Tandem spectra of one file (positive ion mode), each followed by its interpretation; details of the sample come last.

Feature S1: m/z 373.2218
LARGE (25-100%): 55.055 [C4H7+]; 83.086 [C6H11+]; 97.101 [C7H13+]; 107.085 [C8H11+]; 111.080 [C7H11O+]; 125.096 [C8H13O+]; 355.263; 373.220 [C19H33O7+ (precursor)]. SMALL (0-25%): 93.070 [C7H9+]; 159.117 [C12H15+].
-> Best ion formula, uncertain: C19H33O7+. This ion alone may not settle the call. (p = 0.71). RT 252 s.

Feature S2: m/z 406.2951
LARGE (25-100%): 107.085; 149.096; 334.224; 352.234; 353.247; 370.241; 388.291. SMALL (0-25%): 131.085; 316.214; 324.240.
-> Best ion formula, uncertain: C24H40NO4+. Much of the strong signal is not assigned to this ion. RT 253 s.

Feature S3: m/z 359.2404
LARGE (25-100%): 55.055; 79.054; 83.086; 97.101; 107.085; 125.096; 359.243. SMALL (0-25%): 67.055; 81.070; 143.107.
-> Small ions: 143.107 C8H15O2+, 125.096 C8H13O+, 107.085 C8H11+, 97.101 C7H13+, 83.086 C6H11+, 81.070 C6H9+, 79.054 C6H7+, 67.055 C5H7+, 55.055 C4H7+. Tentative formulas, best first: C17H36NaO6+ (92% of fragment height); C23H35OS+ (83% of fragment height). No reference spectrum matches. RT 254 s.

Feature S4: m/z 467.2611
LARGE (25-100%): 251.125 [C12H20NaO4+]. SMALL (0-25%): 123.042 [C5H8NaO2+]; 167.068 [C7H12NaO3+]; 233.115 [C12H18NaO3+]; 265.141 [C13H22NaO4+]; 291.156 [C15H24NaO4+]; 293.136 [C14H22NaO5+]; 309.167 [C15H26NaO5+]; 351.180; 467.261 [C23H40NaO8+ (precursor)].
-> Best ion formula, uncertain: C23H40NaO8+. (p = 0.70). RT 254 s.

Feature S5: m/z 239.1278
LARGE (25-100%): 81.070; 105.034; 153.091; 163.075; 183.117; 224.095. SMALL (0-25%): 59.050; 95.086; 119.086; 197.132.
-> Small ions: 153.091 C9H13O2+, 119.086 C9H11+, 95.086 C7H11+, 81.070 C6H9+, 59.050 C3H7O+. Formula: undetermined. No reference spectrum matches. RT 255 s.

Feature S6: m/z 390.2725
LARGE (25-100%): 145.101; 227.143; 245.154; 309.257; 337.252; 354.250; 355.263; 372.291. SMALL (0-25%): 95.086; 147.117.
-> Mass differences fit 2 H2O to 354.250. Small ions: 95.086 C7H11+. Formula: undetermined. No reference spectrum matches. RT 257 s.

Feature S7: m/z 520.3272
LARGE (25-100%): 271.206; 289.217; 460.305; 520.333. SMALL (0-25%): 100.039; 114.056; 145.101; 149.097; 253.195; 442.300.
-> Mass differences fit C2H4O2 to 460.305. Small ions: 100.039 C4H6NO2+. Formula: undetermined. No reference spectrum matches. RT 258 s.

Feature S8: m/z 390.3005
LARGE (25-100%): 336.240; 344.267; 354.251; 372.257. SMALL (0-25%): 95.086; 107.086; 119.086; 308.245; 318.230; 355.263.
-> Best ion formula, uncertain: C24H40NO3+. Much of the strong signal is not assigned to this ion. RT 259 s.

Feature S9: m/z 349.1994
LARGE (25-100%): 175.073 [C9H12NaO2+]; 349.199 [C18H30NaO5+ (precursor)]. SMALL (0-25%): 107.085 [C8H11+]; 133.062 [C7H10NaO+]; 145.101; 147.078 [C8H12NaO+]; 163.073 [C8H12NaO2+]; 190.096; 233.114 [C12H18NaO3+]; 291.156 [C15H24NaO4+ loss of C3H6O].
-> Best ion formula, uncertain: C18H30NaO5+. (p = 0.56). RT 261 s.

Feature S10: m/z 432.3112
LARGE (25-100%): 62.060 [C2H8NO+]; 162.128 [C11H16N+]; 317.227 [C24H29+]; 335.237 [C24H31O+ loss of C2H11NO3]; 396.292; 414.342. SMALL (0-25%): 140.107 [C8H14NO+]; 146.027; 209.133 [C16H17+]; 227.143 [C16H19O+].
-> Best ion formula, uncertain: C26H42NO4+. Likely class: Steroids and steroid derivatives. (p = 0.90). RT 261 s.

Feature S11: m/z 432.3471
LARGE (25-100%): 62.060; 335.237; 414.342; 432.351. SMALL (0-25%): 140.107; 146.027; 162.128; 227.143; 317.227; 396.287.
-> Small ions: 162.128 C11H16N+, 140.107 C8H14NO+, 62.060 C2H8NO+. Formula: undetermined. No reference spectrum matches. RT 261 s.

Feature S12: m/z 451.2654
LARGE (25-100%): 309.167 [C15H26NaO5+]; 451.267 [C23H40NaO7+ (precursor)]. SMALL (0-25%): 107.086 [C8H11+]; 145.101; 235.094 [C11H16NaO4+]; 251.125 [C12H20NaO4+]; 291.156 [C15H24NaO4+]; 335.183 [C17H28NaO5+]; 393.226; 433.257 [C23H38NaO6+ loss of H2O].
-> Likely formula C23H40O7 ([M+Na]+, ion C23H40NaO7+). This scan alone may not settle the call. (p = 0.75). RT 262 s.

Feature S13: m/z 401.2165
LARGE (25-100%): 55.055 [C4H7+]; 83.086 [C6H11+]; 97.101 [C7H13+]; 111.081 [C7H11O+]; 125.096 [C8H13O+]; 175.097 [C8H15O4+]; 189.112 [C9H17O4+]; 401.220 [C20H33O8+ (precursor)]. SMALL (0-25%): 107.086 [C8H11+]; 157.086 [C8H13O3+].
-> Best ion formula, uncertain: C20H33O8+. (p = 0.70). RT 265 s.

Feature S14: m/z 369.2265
LARGE (25-100%): 81.070 [C6H9+]; 97.101 [C7H13+]; 107.086 [C8H11+]; 125.096 [C8H13O+]; 189.112 [C9H17O4+]; 351.232. SMALL (0-25%): 55.055 [C4H7+]; 95.085 [C7H11+]; 119.086 [C9H11+]; 145.101.
-> Best ion formula, uncertain: C20H33O6+. This ion alone may not settle the call. (p = 0.82). RT 269 s.

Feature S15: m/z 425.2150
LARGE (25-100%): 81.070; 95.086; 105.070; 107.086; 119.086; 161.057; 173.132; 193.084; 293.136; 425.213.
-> Small ions: 173.132 C13H17+, 119.086 C9H11+, 107.086 C8H11+, 105.070 C8H9+, 95.086 C7H11+, 81.070 C6H9+. Tentative formulas, best first: C20H34NaO8+ (96% of fragment height). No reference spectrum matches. RT 270 s.

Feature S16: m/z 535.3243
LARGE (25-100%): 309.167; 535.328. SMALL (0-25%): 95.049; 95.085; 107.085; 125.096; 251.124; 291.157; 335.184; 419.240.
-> Tentative formulas, best first: C28H48NaO8+ (94% of fragment height). Top candidate: [M+Na]+ of C28H48O8. Assuming C28H48NaO8+: assigned ions: 419.240 C22H36NaO6+, 335.184 C19H27O5+, 309.167 C15H26NaO5+, 291.157 C15H24NaO4+, 251.124 C12H20NaO4+, 125.096 C8H13O+, 107.085 C8H11+, 95.085 C7H11+, 95.049 C6H7O+. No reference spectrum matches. RT 270 s.

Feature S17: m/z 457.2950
LARGE (25-100%): 95.085 [C7H11+]; 107.085 [C8H11+]; 109.101 [C8H13+]; 111.080 [C7H11O+]; 121.101; 123.080 [C8H11O+]; 133.101; 147.117; 159.117 [C12H15+]; 173.132 [C13H17+].
-> Best ion formula, uncertain: C28H41O5+. (p = 0.84). RT 273 s.

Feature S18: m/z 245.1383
LARGE (25-100%): 97.101 [C7H13+]; 125.096 [C8H13O+]; 144.081; 189.112 [C9H17O4+ loss of C3H4O]; 245.137 [C12H21O5+ (precursor)]. SMALL (0-25%): 55.055 [C4H7+]; 57.034 [C3H5O+]; 83.086 [C6H11+]; 107.085 [C8H11+]; 199.148.
-> Ion formula C12H21O5+; adduct and structure open. (p = 1.00). RT 275 s.

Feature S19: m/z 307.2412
LARGE (25-100%): 307.240 [C23H31+ (precursor)]. SMALL (0-25%): 81.070 [C6H9+]; 93.070 [C7H9+]; 95.086 [C7H11+]; 107.086 [C8H11+]; 109.101 [C8H13+]; 138.128; 145.101; 197.132 [C15H17+]; 289.179.
-> Best ion formula, uncertain: C23H31+. May be an in-source fragment. (p = 0.66). RT 276 s.

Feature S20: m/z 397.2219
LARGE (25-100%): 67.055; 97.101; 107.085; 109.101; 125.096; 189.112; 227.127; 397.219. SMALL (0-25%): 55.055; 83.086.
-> Tentative formulas, best first: C21H33O7+ (96% of fragment height). Assuming C21H33O7+: main product ions: 227.127 C12H19O4+, 189.112 C9H17O4+, 125.096 C8H13O+, 109.101 C8H13+, 107.085 C8H11+, 97.101 C7H13+, 83.086 C6H11+, 67.055 C5H7+, 55.055 C4H7+. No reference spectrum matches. RT 276 s.

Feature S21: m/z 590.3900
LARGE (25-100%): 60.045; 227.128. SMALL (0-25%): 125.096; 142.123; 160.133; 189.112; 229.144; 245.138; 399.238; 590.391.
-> Tentative formulas, best first: C30H56NO10+ (97% of fragment height). Assuming C30H56NO10+: fragments: 399.238 C21H35O7+, 245.138 C12H21O5+, 229.144 C12H21O4+, 227.128 C12H19O4+, 189.112 C9H17O4+, 160.133 C8H18NO2+, 125.096 C8H13O+. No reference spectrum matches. RT 276 s.

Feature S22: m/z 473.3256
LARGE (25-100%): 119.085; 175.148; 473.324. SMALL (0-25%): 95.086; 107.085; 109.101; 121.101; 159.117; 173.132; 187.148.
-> Small ions: 173.132 C13H17+, 159.117 C12H15+, 119.085 C9H11+, 109.101 C8H13+, 107.085 C8H11+, 95.086 C7H11+. Formula: undetermined. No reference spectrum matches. RT 277 s.

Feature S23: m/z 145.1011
LARGE (25-100%): 145.101. SMALL (0-25%): 91.054 [C7H7+ loss of C4H6]; 105.070 [C8H9+ loss of C3H4]; 115.054 [C9H7+ loss of C2H6]; 117.070 [C9H9+ loss of C2H4]; 121.966; 122.019; 129.069 [C10H9+ loss of CH4]; 130.078 [C10H10+•]; 143.086.
-> Ion formula C11H13+; adduct and structure open. May be an in-source fragment. (p = 1.00). RT 278 s.

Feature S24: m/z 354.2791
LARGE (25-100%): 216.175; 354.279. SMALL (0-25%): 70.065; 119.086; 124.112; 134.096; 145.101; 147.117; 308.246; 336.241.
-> Small ions: 134.096 C9H12N+, 124.112 C8H14N+, 119.086 C9H11+, 70.065 C4H8N+. Possible markers: 70.065 (proline immonium). Formula: undetermined. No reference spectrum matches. RT 278 s.

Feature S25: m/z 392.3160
LARGE (25-100%): 147.117; 357.279 [C24H37O2+ loss of H2O + NH3]; 374.307. SMALL (0-25%): 81.070 [C6H9+]; 95.085 [C7H11+]; 107.085 [C8H11+]; 109.101 [C8H13+]; 135.117 [C10H15+]; 149.132 [C11H17+]; 161.132 [C12H17+].
-> Ion formula C24H42NO3+; adduct and structure open. Likely class: Steroids and steroid derivatives. (p = 1.00). RT 279 s.

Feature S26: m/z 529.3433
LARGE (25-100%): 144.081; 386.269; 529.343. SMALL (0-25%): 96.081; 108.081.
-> Small ions: 144.081 C10H10N+, 108.081 C7H10N+, 96.081 C6H10N+. Tentative formulas, best first: C34H45N2O3+ (85% of fragment height). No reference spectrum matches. RT 279 s.

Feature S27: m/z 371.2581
LARGE (25-100%): 145.101; 199.148 [C15H19+]; 307.242 [C23H31+ loss of CH2O2 + H2O]; 325.252 [C23H33O+ loss of CH2O2]; 353.247 [C24H33O2+ loss of H2O]; 371.258 [C24H35O3+ (precursor)]. SMALL (0-25%): 147.117; 165.127 [C11H17O+]; 213.164 [C16H21+]; 243.138 [C16H19O2+].
-> Best ion formula, uncertain: C24H35O3+. This scan alone may not settle the call. (p = 0.78). RT 280 s.

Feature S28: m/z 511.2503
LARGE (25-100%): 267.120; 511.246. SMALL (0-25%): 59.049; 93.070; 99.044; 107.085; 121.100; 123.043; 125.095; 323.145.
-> Small ions: 99.044 C5H7O2+, 93.070 C7H9+, 59.049 C3H7O+. Formula: undetermined. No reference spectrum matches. RT 281 s.

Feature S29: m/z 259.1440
LARGE (25-100%): 231.149 [C14H19N2O+ loss of CO]; 259.144 [C15H19N2O2+ (precursor)]. SMALL (0-25%): 81.070 [C6H9+]; 95.086 [C7H11+]; 122.060 [C7H8NO+]; 145.101; 159.117 [C12H15+]; 171.117 [C13H15+ loss of C2H4N2O2]; 174.055 [C10H8NO2+ loss of C5H11N]; 201.163.
-> Best ion formula, uncertain: C15H19N2O2+. (p = 0.69). RT 282 s.

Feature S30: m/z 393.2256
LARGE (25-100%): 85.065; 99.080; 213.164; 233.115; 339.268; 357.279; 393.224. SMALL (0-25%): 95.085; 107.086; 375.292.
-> Small ions: 107.086 C8H11+, 99.080 C6H11O+, 95.085 C7H11+, 85.065 C5H9O+. Formula: undetermined. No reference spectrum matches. RT 282 s.

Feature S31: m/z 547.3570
LARGE (25-100%): 144.081 [C10H10N+]; 547.359 [C31H51N2O4S+ (precursor)]. SMALL (0-25%): 416.279 [C25H38NO4+].
-> Best ion formula, uncertain: C31H51N2O4S+. (p = 0.51). RT 282 s.

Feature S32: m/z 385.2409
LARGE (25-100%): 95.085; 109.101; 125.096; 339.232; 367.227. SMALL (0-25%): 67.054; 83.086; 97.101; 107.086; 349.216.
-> Small ions: 125.096 C8H13O+, 109.101 C8H13+, 107.086 C8H11+, 97.101 C7H13+, 95.085 C7H11+, 83.086 C6H11+, 67.054 C5H7+. Formula: undetermined. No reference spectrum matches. RT 282 s.

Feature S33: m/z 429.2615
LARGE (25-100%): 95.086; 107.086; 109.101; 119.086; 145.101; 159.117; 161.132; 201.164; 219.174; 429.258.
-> Small ions: 161.132 C12H17+, 159.117 C12H15+, 119.086 C9H11+, 109.101 C8H13+, 107.086 C8H11+, 95.086 C7H11+. Tentative formulas, best first: C24H38NaO5+ (100% of fragment height). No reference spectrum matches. RT 283 s.

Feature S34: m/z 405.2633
LARGE (25-100%): 62.982; 107.085 [C8H11+]; 145.101; 185.133 [C14H17+]; 323.196; 333.221 [C24H29O+ loss of H8O4]; 351.232 [C24H31O2+ loss of 3 H2O]; 369.242 [C24H33O3+ loss of 2 H2O]; 387.253 [C24H35O4+ loss of H2O]; 405.262 [C24H37O5+ (precursor)].
-> Likely formula C24H36O5 ([M+H]+, ion C24H37O5+). Likely class: Steroids and steroid derivatives. (p = 0.80). RT 285 s.
Ranked candidates for C24H36O5 [M+H]+: 15% 12alpha-hydroxy-3,7-diketocholanic acid, CC(CCC(=O)O)C1CCC2C3C(=O)CC4CC(=O)CCC4(C)C3CC(O)C12C | 9% 3alpha,12alpha-Dihydroxy-6-oxo-5beta-chol-7-en-24-oic Acid, CC(CCC(=O)O)C1CCC2C3=CC(=O)C4CC(O)CCC4(C)C3CC(O)C21C | 4% 6,7-diketolithocholic acid, CC(CCC(=O)O)C1CCC2C3C(=O)C(=O)C4CC(O)CCC4(C)C3CCC12C | 4% 3alpha-Hydroxy-1,7-dioxo-5beta-cholan-24-oic Acid, CC(CCC(=O)O)C1CCC2C3C(=O)CC4CC(O)CC(=O)C4(C)C3CCC12C | 3% 2beta,3beta-Dihydroxy-6-oxo-5alpha-chol-7-en-24-oic acid, CC(CCC(=O)O)C1CCC2C3=CC(=O)C4CC(O)C(O)CC4(C)C3CCC21C | 65% something else

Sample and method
Source given for the study: environmental samples
Instrument: Q Exactive
Study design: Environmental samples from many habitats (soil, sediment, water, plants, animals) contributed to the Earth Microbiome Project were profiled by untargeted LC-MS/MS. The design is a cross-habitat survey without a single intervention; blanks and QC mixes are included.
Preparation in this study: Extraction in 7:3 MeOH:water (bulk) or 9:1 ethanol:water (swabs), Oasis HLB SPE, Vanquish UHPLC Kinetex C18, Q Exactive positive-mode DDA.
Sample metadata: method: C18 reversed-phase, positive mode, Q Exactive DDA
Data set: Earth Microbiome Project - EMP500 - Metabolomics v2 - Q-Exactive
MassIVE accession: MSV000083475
